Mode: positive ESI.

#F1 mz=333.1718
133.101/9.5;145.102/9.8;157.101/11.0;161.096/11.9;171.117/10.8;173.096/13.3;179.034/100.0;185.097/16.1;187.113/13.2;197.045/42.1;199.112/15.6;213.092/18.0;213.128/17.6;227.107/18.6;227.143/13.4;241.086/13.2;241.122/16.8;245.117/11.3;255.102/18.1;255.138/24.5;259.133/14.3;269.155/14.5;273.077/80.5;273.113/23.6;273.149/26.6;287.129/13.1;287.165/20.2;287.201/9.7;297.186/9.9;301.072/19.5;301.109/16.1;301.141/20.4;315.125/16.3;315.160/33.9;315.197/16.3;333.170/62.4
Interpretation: Reads as metal adduct ion. Observed at 265 s.

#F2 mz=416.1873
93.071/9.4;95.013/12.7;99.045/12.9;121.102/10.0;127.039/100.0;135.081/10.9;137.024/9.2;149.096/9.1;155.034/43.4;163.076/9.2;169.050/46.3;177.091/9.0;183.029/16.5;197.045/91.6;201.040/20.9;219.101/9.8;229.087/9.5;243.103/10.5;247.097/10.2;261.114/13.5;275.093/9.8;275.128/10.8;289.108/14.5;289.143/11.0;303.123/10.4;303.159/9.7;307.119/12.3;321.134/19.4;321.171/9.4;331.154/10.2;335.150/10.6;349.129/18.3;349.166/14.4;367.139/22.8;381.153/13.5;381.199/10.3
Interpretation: Mass differences fit H2O + NH3 to 381.153. By mass alone: 121.102 C9H13+, 99.045 C5H7O2+, 95.013 C5H3O2+, 93.071 C7H9+. Observed at 263 s.

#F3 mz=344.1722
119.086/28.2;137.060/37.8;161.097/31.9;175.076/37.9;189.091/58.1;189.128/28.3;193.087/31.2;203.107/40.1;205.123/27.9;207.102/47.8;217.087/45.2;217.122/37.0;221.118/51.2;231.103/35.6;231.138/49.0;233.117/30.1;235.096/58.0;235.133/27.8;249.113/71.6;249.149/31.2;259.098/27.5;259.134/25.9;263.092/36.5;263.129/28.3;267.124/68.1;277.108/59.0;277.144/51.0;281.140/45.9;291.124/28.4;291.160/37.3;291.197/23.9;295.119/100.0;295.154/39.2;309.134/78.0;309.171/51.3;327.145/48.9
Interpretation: C16H26NO7+; most likely C16H22O7 as [M+NH4]+. No structure assigned. Observed at 262 s.
Peak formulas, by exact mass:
  119.086: C9H11+
  137.060: C8H9O2+
  161.097: C11H13O+
  175.076: C11H11O2+
  189.091: C12H13O2+
  189.128: C13H17O+
  193.087: C11H13O3+
  203.107: C13H15O2+
  205.123: C13H17O2+
  207.102: C12H15O3+
  217.087: C13H13O3+
  217.122: C14H17O2+
  221.118: C13H17O3+
  231.103: C14H15O3+
  231.138: C15H19O2+
  235.096: C13H15O4+
  235.133: C14H19O3+
  249.113: C14H17O4+ (C2H9NO3 lost)
  249.149: C15H21O3+ (CH5NO4 lost)
  259.098: C15H15O4+ (CH11NO3 lost)
  263.092: C14H15O5+ (C2H11NO2 lost)
  263.129: C15H19O4+ (CH7NO3 lost)
  267.124: C14H19O5+ (C2H7NO2 lost)
  277.108: C15H17O5+ (CH9NO2 lost)
  281.140: C15H21O5+ (CH5NO2 lost)
  291.124: C16H19O5+ (2 H2O + NH3 lost)
  295.119: C15H19O6+ (CH7NO lost)
  309.134: C16H21O6+ (H2O + NH3 lost)
  327.145: C16H23O7+ (NH3 lost)

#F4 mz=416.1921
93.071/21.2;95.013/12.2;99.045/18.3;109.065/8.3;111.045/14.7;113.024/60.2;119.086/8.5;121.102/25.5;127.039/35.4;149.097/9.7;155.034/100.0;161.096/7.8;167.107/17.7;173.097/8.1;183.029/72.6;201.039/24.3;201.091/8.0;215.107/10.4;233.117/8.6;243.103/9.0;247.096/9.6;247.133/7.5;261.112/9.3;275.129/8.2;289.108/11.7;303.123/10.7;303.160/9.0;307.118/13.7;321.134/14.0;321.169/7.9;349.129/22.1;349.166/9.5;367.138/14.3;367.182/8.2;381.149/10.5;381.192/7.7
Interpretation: C19H30NO9+; most likely C19H26O9 as [M+NH4]+. No structure assigned. Observed at 268 s.
Peak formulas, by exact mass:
  93.071: C7H9+
  95.013: C5H3O2+
  99.045: C5H7O2+
  109.065: C7H9O+
  111.045: C6H7O2+
  113.024: C5H5O3+
  119.086: C9H11+
  121.102: C9H13+
  127.039: C6H7O3+
  149.097: C10H13O+
  155.034: C7H7O4+
  161.096: C11H13O+
  167.107: C10H15O2+
  173.097: C12H13O+
  183.029: C8H7O5+
  201.039: C8H9O6+
  215.107: C14H15O2+
  247.133: C15H19O3+
  275.129: C16H19O4+
  289.108: C16H17O5+
  303.123: C17H19O5+
  303.160: C18H23O4+
  307.118: C16H19O6+
  321.134: C17H21O6+ (C2H9NO3 lost)
  349.129: C18H21O7+ (CH9NO2 lost)

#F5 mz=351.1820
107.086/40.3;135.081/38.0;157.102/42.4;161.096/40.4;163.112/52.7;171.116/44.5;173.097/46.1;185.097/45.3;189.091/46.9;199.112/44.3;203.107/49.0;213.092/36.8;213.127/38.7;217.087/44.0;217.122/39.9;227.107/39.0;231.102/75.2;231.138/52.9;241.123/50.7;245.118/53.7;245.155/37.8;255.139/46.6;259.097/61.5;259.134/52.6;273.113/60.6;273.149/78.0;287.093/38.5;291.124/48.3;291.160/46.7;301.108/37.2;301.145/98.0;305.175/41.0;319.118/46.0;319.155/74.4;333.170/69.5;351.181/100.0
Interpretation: C19H27O6+; most likely C19H26O6 as [M+H]+. No structure assigned. Observed at 265 s.
Peak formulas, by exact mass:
  107.086: C8H11+
  135.081: C9H11O+
  157.102: C12H13+
  161.096: C11H13O+
  163.112: C11H15O+
  173.097: C12H13O+
  185.097: C13H13O+
  189.091: C12H13O2+
  199.112: C14H15O+
  203.107: C13H15O2+
  217.087: C13H13O3+
  217.122: C14H17O2+
  231.102: C14H15O3+
  231.138: C15H19O2+
  241.123: C16H17O2+
  245.118: C15H17O3+
  245.155: C16H21O2+
  255.139: C17H19O2+ (C2H8O4 lost)
  259.134: C16H19O3+ (C3H8O3 lost)
  273.113: C16H17O4+ (C3H10O2 lost)
  273.149: C17H21O3+ (C2H6O3 lost)
  291.124: C16H19O5+ (C3H8O lost)
  291.160: C17H23O4+ (C2H4O2 lost)
  301.145: C18H21O4+ (CH6O2 lost)
  305.175: C18H25O4+ (CH2O2 lost)
  319.155: C18H23O5+ (CH4O lost)
  333.170: C19H25O5+ (H2O lost)
  351.181: C19H27O6+ (precursor)

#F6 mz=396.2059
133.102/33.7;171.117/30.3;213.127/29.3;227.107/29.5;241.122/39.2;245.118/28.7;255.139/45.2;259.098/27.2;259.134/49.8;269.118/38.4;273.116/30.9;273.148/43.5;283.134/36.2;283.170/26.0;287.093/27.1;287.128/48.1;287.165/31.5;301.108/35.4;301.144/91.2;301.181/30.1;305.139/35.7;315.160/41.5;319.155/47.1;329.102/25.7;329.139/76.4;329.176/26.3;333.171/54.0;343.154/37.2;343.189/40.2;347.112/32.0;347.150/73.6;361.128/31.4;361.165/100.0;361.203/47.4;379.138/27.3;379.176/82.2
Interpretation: By mass alone: 171.117 C13H15+, 133.102 C10H13+. Observed at 264 s.

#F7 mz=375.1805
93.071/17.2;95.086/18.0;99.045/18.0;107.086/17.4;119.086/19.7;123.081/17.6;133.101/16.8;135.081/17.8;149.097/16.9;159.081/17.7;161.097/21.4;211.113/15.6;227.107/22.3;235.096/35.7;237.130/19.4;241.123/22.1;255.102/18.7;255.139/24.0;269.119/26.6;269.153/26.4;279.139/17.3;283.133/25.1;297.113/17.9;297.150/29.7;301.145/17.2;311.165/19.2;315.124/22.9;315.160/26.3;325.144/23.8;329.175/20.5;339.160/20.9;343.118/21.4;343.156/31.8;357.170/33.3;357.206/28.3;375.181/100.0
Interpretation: C21H27O6+; most likely C21H26O6 as [M+H]+. No structure assigned. Observed at 268 s.
Ranked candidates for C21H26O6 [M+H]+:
  30% COC1=C(C)C2=CC(=O)OC3CC4C(C)CC(O)C(=O)C4(C)C(C1=O)C23C
  5% COC1=CC(C)C2CC3OC(=O)CC4C(C)=C(OC)C(=O)C(C34)C2(C)C1=O
  4% COC1=CC(C)C2CC3OC(=O)CC4C(C)=C(O)C(=O)C(C2(C)C1=O)C34C
  61% none of these
Peak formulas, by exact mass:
  93.071: C7H9+
  95.086: C7H11+
  99.045: C5H7O2+
  107.086: C8H11+
  119.086: C9H11+
  123.081: C8H11O+
  133.101: C10H13+
  135.081: C9H11O+
  149.097: C10H13O+
  159.081: C11H11O+
  161.097: C11H13O+
  211.113: C15H15O+
  227.107: C15H15O2+
  241.123: C16H17O2+
  255.102: C16H15O3+
  255.139: C17H19O2+
  269.119: C17H17O3+
  279.139: C19H19O2+ (C2H8O4 lost)
  283.133: C18H19O3+ (C3H8O3 lost)
  297.113: C18H17O4+ (C3H10O2 lost)
  297.150: C19H21O3+ (C2H6O3 lost)
  301.145: C18H21O4+ (C3H6O2 lost)
  311.165: C20H23O3+ (CH2O2 + H2O lost)
  315.124: C18H19O5+ (C3H8O lost)
  315.160: C19H23O4+ (C2H4O2 lost)
  325.144: C20H21O4+ (CH6O2 lost)
  329.175: C20H25O4+ (CH2O2 lost)
  339.160: C21H23O4+ (2 H2O lost)
  343.156: C20H23O5+ (CH4O lost)
  357.170: C21H25O5+ (H2O lost)
  375.181: C21H27O6+ (precursor)

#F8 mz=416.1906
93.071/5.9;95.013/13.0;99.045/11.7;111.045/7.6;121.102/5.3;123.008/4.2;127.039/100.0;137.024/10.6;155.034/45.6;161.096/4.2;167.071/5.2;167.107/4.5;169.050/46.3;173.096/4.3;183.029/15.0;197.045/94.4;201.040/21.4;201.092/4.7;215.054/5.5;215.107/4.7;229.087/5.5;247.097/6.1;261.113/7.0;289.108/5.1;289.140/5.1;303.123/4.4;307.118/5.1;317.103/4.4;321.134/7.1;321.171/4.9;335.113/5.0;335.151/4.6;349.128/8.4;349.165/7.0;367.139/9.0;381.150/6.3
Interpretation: Best ion formula, uncertain: C19H30NO9+. This scan alone may not settle the call. Observed at 262 s.
Peak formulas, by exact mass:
  93.071: C7H9+
  95.013: C5H3O2+
  99.045: C5H7O2+
  111.045: C6H7O2+
  121.102: C9H13+
  127.039: C6H7O3+
  137.024: C7H5O3+
  155.034: C7H7O4+
  161.096: C11H13O+
  167.071: C9H11O3+
  167.107: C10H15O2+
  169.050: C8H9O4+
  183.029: C8H7O5+
  197.045: C9H9O5+
  201.040: C8H9O6+
  201.092: C13H13O2+
  215.107: C14H15O2+
  289.108: C16H17O5+
  303.123: C17H19O5+
  307.118: C16H19O6+
  317.103: C17H17O6+ (C2H13NO3 lost)
  321.134: C17H21O6+ (C2H9NO3 lost)
  321.171: C18H25O5+ (CH5NO4 lost)
  335.113: C17H19O7+ (C2H11NO2 lost)
  335.151: C18H23O6+ (CH7NO3 lost)
  349.128: C18H21O7+ (CH9NO2 lost)
  367.139: C18H23O8+ (CH7NO lost)

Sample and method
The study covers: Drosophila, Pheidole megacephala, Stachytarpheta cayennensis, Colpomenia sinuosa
Mass spectrometer: Q Exactive
Extract: methanol (100%)
Method: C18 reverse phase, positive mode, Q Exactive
Material: seawater dissolved organic matter
Latitude and longitude as deposited: 21.63 N, 158.04 W
Study: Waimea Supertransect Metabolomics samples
